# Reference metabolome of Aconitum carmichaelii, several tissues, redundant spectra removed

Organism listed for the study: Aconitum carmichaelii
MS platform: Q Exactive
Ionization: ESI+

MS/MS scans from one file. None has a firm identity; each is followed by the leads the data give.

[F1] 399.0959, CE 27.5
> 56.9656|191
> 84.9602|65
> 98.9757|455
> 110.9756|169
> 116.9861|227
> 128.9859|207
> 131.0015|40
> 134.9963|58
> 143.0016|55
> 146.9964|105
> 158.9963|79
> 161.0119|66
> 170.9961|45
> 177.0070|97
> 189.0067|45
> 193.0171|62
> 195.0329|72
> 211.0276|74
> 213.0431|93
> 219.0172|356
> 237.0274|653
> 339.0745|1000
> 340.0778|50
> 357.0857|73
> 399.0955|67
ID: Reads as calcium adduct ion (CaC17H22NO6Na+). Confidence 0.63.

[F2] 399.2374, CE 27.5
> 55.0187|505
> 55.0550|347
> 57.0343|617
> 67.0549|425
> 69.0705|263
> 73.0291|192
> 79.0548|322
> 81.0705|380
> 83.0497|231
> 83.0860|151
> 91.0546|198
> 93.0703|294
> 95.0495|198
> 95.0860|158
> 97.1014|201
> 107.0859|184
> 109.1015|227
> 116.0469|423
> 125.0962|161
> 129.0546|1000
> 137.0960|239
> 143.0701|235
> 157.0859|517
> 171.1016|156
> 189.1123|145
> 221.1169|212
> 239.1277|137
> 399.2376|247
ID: C21H35O7+; most likely C21H34O7 as [M+H]+. No structure assigned. Confidence 0.78.
Peaks: 399.2376 C21H35O7+ precursor; 239.1277 C13H19O4+; 221.1169 C13H17O3+; 189.1123 C9H17O4+; 171.1016 C9H15O3+; 157.0859 C8H13O3+; 143.0701 C7H11O3+; 137.0960 C9H13O+; 129.0546 C6H9O3+; 125.0962 C8H13O+; 109.1015 C8H13+; 107.0859 C8H11+; 97.1014 C7H13+; 95.0860 C7H11+; 95.0495 C6H7O+; 93.0703 C7H9+; 91.0546 C7H7+; 83.0860 C6H11+; 83.0497 C5H7O+; 81.0705 C6H9+; 79.0548 C6H7+; 73.0291 C3H5O2+; 69.0705 C5H9+; 67.0549 C5H7+; 57.0343 C3H5O+; 55.0550 C4H7+; 55.0187 C3H3O+

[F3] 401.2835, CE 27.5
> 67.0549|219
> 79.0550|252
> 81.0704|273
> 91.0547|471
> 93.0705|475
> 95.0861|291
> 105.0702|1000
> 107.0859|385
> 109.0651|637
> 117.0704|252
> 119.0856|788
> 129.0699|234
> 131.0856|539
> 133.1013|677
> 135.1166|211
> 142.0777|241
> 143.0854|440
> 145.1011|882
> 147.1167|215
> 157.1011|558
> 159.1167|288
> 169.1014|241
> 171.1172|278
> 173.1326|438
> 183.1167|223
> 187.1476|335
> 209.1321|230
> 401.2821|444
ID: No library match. Candidate ion formulas, none certain: C29H37O+ 0.89. Assuming C29H37O+: main product ions: 209.1321 C16H17+, 187.1476 C14H19+, 183.1167 C14H15+, 173.1326 C13H17+, 171.1172 C13H15+, 169.1014 C13H13+, 159.1167 C12H15+, 157.1011 C12H13+, 147.1167 C11H15+, 145.1011 C11H13+, 143.0854 C11H11+, 135.1166 C10H15+, 133.1013 C10H13+, 131.0856 C10H11+, 129.0699 C10H9+, 119.0856 C9H11+, 117.0704 C9H9+, 109.0651 C7H9O+, 107.0859 C8H11+, 105.0702 C8H9+, 95.0861 C7H11+, 93.0705 C7H9+, 91.0547 C7H7+, 81.0704 C6H9+, 79.0550 C6H7+, 67.0549 C5H7+.

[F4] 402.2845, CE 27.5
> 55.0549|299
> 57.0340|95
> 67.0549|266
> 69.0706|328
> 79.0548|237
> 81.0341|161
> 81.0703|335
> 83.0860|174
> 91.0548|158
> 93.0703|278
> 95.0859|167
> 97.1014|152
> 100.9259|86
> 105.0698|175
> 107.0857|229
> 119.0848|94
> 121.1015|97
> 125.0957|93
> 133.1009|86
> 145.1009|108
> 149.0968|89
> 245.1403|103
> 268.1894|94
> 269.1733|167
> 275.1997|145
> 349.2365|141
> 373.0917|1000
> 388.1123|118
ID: C21H40NO6+; most likely C21H36O6 as [M+NH4]+. No structure assigned. Confidence 0.90.
Peaks: 349.2365 C21H33O4+; 275.1997 C18H27O2+; 149.0968 C10H13O+; 145.1009 C11H13+; 133.1009 C10H13+; 125.0957 C8H13O+; 121.1015 C9H13+; 119.0848 C9H11+; 107.0857 C8H11+; 105.0698 C8H9+; 97.1014 C7H13+; 95.0859 C7H11+; 93.0703 C7H9+; 91.0548 C7H7+; 83.0860 C6H11+; 81.0703 C6H9+; 81.0341 C5H5O+; 79.0548 C6H7+; 69.0706 C5H9+; 67.0549 C5H7+; 57.0340 C3H5O+; 55.0549 C4H7+

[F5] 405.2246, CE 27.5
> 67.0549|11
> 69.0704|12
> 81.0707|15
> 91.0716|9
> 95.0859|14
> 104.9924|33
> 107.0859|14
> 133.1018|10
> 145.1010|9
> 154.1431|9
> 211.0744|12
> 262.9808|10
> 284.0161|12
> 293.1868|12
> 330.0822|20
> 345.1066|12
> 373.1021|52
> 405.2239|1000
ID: Best ion formula, uncertain: C21H34NaO6+.

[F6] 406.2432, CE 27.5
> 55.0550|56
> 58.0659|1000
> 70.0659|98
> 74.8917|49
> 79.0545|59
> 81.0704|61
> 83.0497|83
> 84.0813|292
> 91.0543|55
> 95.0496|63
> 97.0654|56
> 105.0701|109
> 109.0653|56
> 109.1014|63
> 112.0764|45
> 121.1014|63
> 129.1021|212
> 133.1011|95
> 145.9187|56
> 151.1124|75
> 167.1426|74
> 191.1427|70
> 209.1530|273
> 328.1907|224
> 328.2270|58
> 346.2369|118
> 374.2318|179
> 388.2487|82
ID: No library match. Formula: undetermined. Small ions: 151.1124 C10H15O+, 133.1011 C10H13+, 121.1014 C9H13+, 109.1014 C8H13+, 109.0653 C7H9O+, 105.0701 C8H9+, 97.0654 C6H9O+, 95.0496 C6H7O+, 91.0543 C7H7+, 84.0813 C5H10N+, 83.0497 C5H7O+, 81.0704 C6H9+, 79.0545 C6H7+, 70.0659 C4H8N+, 58.0659 C3H8N+, 55.0550 C4H7+. Often a marker: 84.0813 (lysine or pipecolate immonium); isomers are possible.

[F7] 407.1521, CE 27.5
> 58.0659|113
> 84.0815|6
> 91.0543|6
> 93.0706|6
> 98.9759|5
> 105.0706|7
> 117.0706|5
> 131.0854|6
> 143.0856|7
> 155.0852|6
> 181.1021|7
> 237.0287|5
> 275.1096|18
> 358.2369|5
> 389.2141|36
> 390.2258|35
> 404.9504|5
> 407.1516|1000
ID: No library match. Formula: undetermined. Precursor loses C5H8O4 to 275.1096. Small ions: 155.0852 C12H11+, 143.0856 C11H11+, 131.0854 C10H11+, 105.0706 C8H9+, 93.0706 C7H9+, 91.0543 C7H7+, 84.0815 C5H10N+.

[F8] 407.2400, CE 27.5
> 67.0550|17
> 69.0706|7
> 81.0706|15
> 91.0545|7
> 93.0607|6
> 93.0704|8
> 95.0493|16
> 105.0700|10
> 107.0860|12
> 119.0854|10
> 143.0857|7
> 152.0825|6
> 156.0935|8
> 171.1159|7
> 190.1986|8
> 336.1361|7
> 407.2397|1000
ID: Best ion formula, uncertain: C21H36NaO6+. Confidence 0.89.
Ranked candidates for C21H36O6 [M+Na]+: CCCCCC(=O)OC1C=C(CO)C(O)(CO)C2(C)C(O)CCC(C)(C)C12 (0.14); not listed (0.86)
Peaks: 407.2397 C21H36NaO6+ precursor; 156.0935 C12H12+•; 152.0825 C9H12O2+•; 143.0857 C11H11+; 119.0854 C9H11+; 107.0860 C8H11+; 105.0700 C8H9+; 95.0493 C6H7O+; 93.0704 C7H9+; 91.0545 C7H7+; 81.0706 C6H9+; 69.0706 C5H9+; 67.0550 C5H7+

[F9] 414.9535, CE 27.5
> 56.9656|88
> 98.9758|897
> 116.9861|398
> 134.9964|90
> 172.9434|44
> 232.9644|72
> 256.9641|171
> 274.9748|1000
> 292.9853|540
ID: Reads as inorganic or metal-containing ion. Confidence 0.80.

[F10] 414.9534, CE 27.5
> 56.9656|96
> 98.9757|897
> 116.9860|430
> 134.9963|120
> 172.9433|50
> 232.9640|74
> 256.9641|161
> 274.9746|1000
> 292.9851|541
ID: Reads as inorganic or metal-containing ion. Confidence 0.80.

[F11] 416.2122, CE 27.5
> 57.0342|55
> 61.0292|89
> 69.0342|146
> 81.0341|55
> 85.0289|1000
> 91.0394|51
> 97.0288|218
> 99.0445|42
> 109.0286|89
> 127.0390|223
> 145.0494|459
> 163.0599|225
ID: Tentatively CCCCOC1OC(CO)C(OC2OC(CO)C(O)C(O)C2O)C(O)C1O or a related isomer (C16H30O11, [M+NH4]+). Confidence 0.52.
Ranked candidates for C16H30O11 [M+NH4]+: CCCCOC1OC(CO)C(OC2OC(CO)C(O)C(O)C2O)C(O)C1O (0.34); not listed (0.66)
Peaks: 163.0599 C6H11O5+; 145.0494 C6H9O4+; 127.0390 C6H7O3+; 109.0286 C6H5O2+; 99.0445 C5H7O2+; 97.0288 C5H5O2+; 91.0394 C3H7O3+; 85.0289 C4H5O2+; 81.0341 C5H5O+; 69.0342 C4H5O+; 61.0292 C2H5O2+; 57.0342 C3H5O+

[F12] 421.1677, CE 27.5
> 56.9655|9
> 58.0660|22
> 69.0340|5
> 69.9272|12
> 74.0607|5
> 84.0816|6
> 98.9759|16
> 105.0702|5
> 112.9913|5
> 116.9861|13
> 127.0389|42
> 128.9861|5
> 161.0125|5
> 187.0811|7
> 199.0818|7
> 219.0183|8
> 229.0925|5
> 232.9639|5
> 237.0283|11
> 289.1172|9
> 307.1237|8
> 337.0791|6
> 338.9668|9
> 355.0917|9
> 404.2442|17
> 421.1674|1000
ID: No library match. Formula: undetermined. Small ions: 127.0389 C6H7O3+, 105.0702 C8H9+, 84.0816 C5H10N+, 74.0607 C3H8NO+, 69.0340 C4H5O+.

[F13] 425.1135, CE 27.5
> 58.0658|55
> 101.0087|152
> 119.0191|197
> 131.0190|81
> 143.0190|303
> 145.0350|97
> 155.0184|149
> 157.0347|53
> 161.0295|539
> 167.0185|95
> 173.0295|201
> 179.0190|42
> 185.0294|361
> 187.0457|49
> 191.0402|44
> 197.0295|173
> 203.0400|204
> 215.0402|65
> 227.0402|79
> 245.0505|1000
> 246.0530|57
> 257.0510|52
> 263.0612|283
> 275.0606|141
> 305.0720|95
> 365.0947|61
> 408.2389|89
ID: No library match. Formula: undetermined. Precursor loses C6H10O5 to 263.0612, C6H12O6 to 245.0505, C12H20O10 to 101.0087. Small ions: 58.0658 C3H8N+.

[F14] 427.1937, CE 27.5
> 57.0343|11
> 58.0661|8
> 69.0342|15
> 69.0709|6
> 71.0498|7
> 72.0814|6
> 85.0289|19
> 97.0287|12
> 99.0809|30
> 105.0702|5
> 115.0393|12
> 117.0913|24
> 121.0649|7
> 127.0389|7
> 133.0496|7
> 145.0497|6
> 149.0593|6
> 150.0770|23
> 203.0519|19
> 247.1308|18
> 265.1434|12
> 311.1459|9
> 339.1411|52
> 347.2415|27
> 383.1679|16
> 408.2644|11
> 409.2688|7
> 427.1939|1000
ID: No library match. Formula: undetermined. Precursor loses C6H12O6 to 247.1308. Small ions: 145.0497 C6H9O4+, 127.0389 C6H7O3+, 121.0649 C8H9O+, 117.0913 C6H13O2+, 115.0393 C5H7O3+, 105.0702 C8H9+, 99.0809 C6H11O+, 97.0287 C5H5O2+, 85.0289 C4H5O2+, 72.0814 C4H10N+, 71.0498 C4H7O+, 69.0342 C4H5O+, 57.0343 C3H5O+.

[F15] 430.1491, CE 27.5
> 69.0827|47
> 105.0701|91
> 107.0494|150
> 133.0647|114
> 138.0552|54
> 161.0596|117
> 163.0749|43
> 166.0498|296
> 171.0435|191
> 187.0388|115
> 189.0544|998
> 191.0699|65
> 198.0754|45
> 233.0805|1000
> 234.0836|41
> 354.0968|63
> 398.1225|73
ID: Best ion formula, uncertain: C22H24NO8+. Confidence 0.63.
Peaks: 398.1225 C21H20NO7+; 354.0968 C19H16NO6+; 233.0805 C13H13O4+; 198.0754 C9H12NO4+; 191.0699 C11H11O3+; 189.0544 C11H9O3+; 187.0388 C11H7O3+; 171.0435 C11H7O2+; 166.0498 C8H8NO3+; 163.0749 C10H11O2+; 161.0596 C10H9O2+; 138.0552 C7H8NO2+; 133.0647 C9H9O+; 107.0494 C7H7O+; 105.0701 C8H9+

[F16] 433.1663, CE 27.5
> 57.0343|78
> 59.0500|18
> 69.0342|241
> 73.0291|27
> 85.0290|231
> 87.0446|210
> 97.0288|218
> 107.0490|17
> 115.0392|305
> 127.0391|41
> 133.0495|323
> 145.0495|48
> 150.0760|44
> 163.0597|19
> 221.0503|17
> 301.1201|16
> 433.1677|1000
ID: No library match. Formula: undetermined. Small ions: 127.0391 C6H7O3+, 115.0392 C5H7O3+, 107.0490 C7H7O+, 97.0288 C5H5O2+, 87.0446 C4H7O2+, 85.0290 C4H5O2+, 73.0291 C3H5O2+, 69.0342 C4H5O+, 57.0343 C3H5O+.

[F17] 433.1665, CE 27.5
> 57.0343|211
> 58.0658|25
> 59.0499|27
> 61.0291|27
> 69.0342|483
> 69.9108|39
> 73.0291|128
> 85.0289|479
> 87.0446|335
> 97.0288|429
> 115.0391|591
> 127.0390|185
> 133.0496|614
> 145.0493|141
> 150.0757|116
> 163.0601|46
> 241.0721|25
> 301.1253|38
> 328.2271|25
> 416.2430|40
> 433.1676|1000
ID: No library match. Formula: undetermined. Small ions: 127.0390 C6H7O3+, 115.0391 C5H7O3+, 97.0288 C5H5O2+, 87.0446 C4H7O2+, 85.0289 C4H5O2+, 73.0291 C3H5O2+, 69.0342 C4H5O+, 57.0343 C3H5O+.

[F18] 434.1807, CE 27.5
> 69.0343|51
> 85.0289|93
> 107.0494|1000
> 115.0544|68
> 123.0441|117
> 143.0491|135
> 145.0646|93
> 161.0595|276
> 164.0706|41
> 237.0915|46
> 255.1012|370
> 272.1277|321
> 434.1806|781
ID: Tentatively OCC1OC(Oc2ccc(CC3NCCc4cc(O)c(O)cc43)cc2)C(O)C(O)C1O or a related isomer (C22H27NO8, [M+H]+). Confidence 0.52.
Ranked candidates for C22H27NO8 [M+H]+: OCC1OC(Oc2ccc(CC3NCCc4cc(O)c(O)cc43)cc2)C(O)C(O)C1O (0.52); not listed (0.48)
Peaks: 434.1806 C22H28NO8+ precursor; 272.1277 C16H18NO3+; 255.1012 C16H15O3+; 237.0915 C16H13O2+; 164.0706 C9H10NO2+; 161.0595 C10H9O2+; 145.0646 C10H9O+; 143.0491 C10H7O+; 123.0441 C7H7O2+; 115.0544 C9H7+; 107.0494 C7H7O+; 85.0289 C4H5O2+; 69.0343 C4H5O+

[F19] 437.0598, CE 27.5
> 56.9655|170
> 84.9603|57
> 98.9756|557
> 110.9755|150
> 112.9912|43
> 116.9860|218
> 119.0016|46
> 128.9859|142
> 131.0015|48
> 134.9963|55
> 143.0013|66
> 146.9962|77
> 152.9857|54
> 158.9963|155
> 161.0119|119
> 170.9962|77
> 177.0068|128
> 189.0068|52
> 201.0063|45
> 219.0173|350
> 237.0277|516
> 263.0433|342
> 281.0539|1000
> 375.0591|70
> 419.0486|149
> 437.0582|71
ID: Reads as calcium adduct ion (CaC12H19N3O12+). Confidence 0.63.
